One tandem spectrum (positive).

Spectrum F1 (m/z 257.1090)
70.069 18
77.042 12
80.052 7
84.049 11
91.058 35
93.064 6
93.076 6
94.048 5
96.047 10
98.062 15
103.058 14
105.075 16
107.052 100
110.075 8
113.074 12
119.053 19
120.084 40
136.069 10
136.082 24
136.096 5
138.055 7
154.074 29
Formula candidates: C10H17N4O2S+ 0.21. Retention time: 0.8 min.

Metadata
Source: Burkholderia glumae
MS platform: Xevo G2 Q-Tof
Preparation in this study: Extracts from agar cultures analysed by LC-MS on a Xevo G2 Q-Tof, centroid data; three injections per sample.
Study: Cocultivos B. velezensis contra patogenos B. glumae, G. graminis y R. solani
